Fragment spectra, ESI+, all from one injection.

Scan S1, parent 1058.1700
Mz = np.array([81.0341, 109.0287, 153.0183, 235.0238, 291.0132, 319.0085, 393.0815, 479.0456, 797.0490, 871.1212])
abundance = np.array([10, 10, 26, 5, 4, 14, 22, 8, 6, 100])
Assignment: By mass alone: 109.0287 C6H5O2+, 81.0341 C5H5O+. No formula scored well. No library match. Eluted at 5.1 min.

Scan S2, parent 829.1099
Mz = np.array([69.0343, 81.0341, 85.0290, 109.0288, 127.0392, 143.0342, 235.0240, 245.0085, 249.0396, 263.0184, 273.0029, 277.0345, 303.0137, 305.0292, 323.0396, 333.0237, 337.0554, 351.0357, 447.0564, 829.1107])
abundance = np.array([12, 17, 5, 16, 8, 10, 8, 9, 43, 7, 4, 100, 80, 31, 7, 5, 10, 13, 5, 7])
annotation = ["C4H5O+", "C5H5O+", "C4H5O2+", "C6H5O2+", "", "C6H7O4+", "C11H7O6+", "", "C12H9O6+", "C12H7O7+", "", "C13H9O7+", "", "C14H9O8+", "C14H11O9+", "C15H9O9+", "C15H13O9+", "C15H11O10+", "C20H15O12+", "C36H29O23+ precursor"]
Assignment: Tentatively CC(=O)OC1OC2COC(=O)c3cc(O)c(O)c(O)c3-c3c(cc(O)c(O)c3O)C(=O)OC2C(OC(=O)c2cc(O)c(O)c(O)c2)C1OC(=O)c1cc(O)c(O)c(O)c1 or a related isomer (C36H28O23, [M+H]+). Class: Tannins. Eluted at 5.1 min.

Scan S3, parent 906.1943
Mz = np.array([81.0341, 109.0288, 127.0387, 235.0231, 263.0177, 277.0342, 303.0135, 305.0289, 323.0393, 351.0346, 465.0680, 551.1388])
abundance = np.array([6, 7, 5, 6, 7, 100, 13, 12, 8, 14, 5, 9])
annotation = ["C5H5O+", "C6H5O2+", "", "C11H7O6+", "C12H7O7+", "C13H9O7+", "", "C14H9O8+", "C14H11O9+", "C15H11O10+", "", "C25H27O14+"]
Assignment: Ion formula probably C39H40NO24+. Eluted at 5.2 min.

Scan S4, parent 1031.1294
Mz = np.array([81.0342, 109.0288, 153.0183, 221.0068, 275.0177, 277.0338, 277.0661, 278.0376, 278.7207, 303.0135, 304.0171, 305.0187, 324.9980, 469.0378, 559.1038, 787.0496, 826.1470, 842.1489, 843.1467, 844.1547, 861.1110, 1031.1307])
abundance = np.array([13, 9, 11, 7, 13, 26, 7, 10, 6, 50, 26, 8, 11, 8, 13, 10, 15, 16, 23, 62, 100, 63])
annotation = ["C5H5O+", "C6H5O2+", "C7H5O4+", "C8H6NaO6+", "", "C13H9O7+", "", "", "", "", "", "", "", "C20H14NaO12+", "", "", "", "", "", "", "", "C45H36NaO27+ precursor"]
Assignment: Ion formula probably C45H36NaO27+. Class: Tannins. This ion alone may not settle the call. Eluted at 5.2 min.

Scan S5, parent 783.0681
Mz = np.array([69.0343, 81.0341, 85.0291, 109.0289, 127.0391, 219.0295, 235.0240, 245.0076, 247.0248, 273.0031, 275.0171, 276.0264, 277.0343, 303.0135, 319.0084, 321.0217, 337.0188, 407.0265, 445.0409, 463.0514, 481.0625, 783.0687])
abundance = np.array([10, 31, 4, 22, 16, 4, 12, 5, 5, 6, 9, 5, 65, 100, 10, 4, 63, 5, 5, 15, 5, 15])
annotation = ["C4H5O+", "C5H5O+", "C4H5O2+", "C6H5O2+", "", "C11H7O5+", "C11H7O6+", "", "C12H7O6+", "", "", "", "C13H9O7+", "", "", "", "C14H9O10+", "C17H11O12+", "C20H13O12+", "C20H15O13+", "", "C34H23O22+ precursor"]
Assignment: Likely formula C34H22O22 ([M+H]+, ion C34H23O22+). Class: Tannins. Eluted at 5.1 min.

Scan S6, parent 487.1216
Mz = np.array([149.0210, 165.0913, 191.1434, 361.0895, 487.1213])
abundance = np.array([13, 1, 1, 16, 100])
annotation = ["C6H6NaO3+", "C10H13O2+", "C13H19O+", "C16H18NaO8+", "C22H24NaO11+ precursor"]
Assignment: Tentatively COc1cc(C=CC(=O)OCC2OC(Oc3c(C)occc3=O)C(O)C(O)C2O)ccc1O or a related isomer (C22H24O11, [M+Na]+). Eluted at 5.0 min.
Candidates for C22H24O11 [M+Na]+, with the chance of each: 35% COc1cc(C=CC(=O)OCC2OC(Oc3c(C)occc3=O)C(O)C(O)C2O)ccc1O; 65% not listed

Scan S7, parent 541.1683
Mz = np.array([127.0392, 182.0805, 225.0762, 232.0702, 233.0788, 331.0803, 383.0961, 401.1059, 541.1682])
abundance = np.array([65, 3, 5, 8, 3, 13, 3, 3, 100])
annotation = ["", "", "C11H13O5+", "C11H13NaO4+•", "C11H14NaO4+", "", "", "C15H22NaO11+", "C26H30NaO11+ precursor"]
Assignment: Ion formula probably C26H30NaO11+. Eluted at 5.0 min.

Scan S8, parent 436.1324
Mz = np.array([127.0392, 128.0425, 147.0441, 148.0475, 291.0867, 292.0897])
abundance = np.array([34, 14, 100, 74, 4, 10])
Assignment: Tentative formulas, best first: C17H23N3NaO9+ (score 0.27, explains 100%). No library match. Eluted at 4.9 min.

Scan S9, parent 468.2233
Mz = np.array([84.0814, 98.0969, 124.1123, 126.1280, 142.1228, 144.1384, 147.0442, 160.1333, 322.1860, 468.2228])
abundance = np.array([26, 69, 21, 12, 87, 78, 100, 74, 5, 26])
annotation = ["C5H10N+", "C6H12N+", "C8H14N+", "C8H16N+", "C8H16NO+", "C8H18NO+", "C9H7O2+", "C8H18NO2+", "C14H28NO7+", "C23H34NO9+ precursor"]
Assignment: Ion formula probably C23H34NO9+. Eluted at 5.1 min.

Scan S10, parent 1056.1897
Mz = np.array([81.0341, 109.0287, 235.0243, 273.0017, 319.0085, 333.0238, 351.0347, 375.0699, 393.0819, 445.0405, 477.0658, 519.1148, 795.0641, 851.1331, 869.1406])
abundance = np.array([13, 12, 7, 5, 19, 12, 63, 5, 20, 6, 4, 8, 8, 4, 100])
annotation = ["C5H5O+", "C6H5O2+", "C11H7O6+", "", "", "C15H9O9+", "C15H11O10+", "C18H15O9+", "C18H17O10+", "C20H13O12+", "C21H17O13+", "", "", "", "C39H33O23+"]
Assignment: Ion formula probably C46H42NO28+. Eluted at 5.1 min.

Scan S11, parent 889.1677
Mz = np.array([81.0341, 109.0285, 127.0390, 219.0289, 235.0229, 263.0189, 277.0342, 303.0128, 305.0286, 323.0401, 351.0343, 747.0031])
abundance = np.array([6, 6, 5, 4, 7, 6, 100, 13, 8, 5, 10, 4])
annotation = ["C5H5O+", "C6H5O2+", "", "C11H7O5+", "C11H7O6+", "C12H7O7+", "C13H9O7+", "", "C14H9O8+", "C14H11O9+", "C15H11O10+", ""]
Assignment: Ion formula probably C39H37O24+. This ion alone may not settle the call. Eluted at 5.2 min.

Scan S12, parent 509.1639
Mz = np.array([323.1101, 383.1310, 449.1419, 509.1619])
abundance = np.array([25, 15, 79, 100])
annotation = ["C14H20NaO7+", "C16H24NaO9+", "C20H26NaO10+ (C2H4O2 lost)", "C22H30NaO12+ precursor"]
Assignment: Ion formula probably C22H30NaO12+. Eluted at 5.1 min.

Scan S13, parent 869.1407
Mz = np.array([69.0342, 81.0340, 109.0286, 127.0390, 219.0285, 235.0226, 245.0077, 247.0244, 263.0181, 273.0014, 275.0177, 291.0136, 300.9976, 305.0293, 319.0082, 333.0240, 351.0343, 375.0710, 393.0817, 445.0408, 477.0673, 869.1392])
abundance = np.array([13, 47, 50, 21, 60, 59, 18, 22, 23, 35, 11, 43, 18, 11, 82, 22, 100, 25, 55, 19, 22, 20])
annotation = ["C4H5O+", "C5H5O+", "C6H5O2+", "", "C11H7O5+", "", "", "C12H7O6+", "C12H7O7+", "", "C13H7O7+", "C13H7O8+", "", "C14H9O8+", "", "C15H9O9+", "C15H11O10+", "C18H15O9+", "C18H17O10+", "C20H13O12+", "C21H17O13+", "C39H33O23+ precursor"]
Assignment: Ion formula probably C39H33O23+. Class: Tannins. Eluted at 5.2 min.

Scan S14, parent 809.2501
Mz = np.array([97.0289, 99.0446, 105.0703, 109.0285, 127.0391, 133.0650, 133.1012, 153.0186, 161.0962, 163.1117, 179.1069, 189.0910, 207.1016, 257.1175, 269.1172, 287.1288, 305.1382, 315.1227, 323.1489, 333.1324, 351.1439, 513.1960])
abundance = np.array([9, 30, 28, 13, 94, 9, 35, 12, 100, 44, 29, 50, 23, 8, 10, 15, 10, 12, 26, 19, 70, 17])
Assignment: By mass alone: 133.1012 C10H13+, 109.0285 C6H5O2+, 105.0703 C8H9+, 99.0446 C5H7O2+, 97.0289 C5H5O2+. No formula scored well. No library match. Eluted at 5.2 min.

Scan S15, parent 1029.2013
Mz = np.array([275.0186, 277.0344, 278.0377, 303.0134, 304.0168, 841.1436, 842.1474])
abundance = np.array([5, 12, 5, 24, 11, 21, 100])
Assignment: Ion formula probably C45H42NO27+. What was isolated is the M+1 isotope of that ion. Eluted at 5.2 min.

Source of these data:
Organism: Punica granatum
Acquired on: Orbitrap Fusion
This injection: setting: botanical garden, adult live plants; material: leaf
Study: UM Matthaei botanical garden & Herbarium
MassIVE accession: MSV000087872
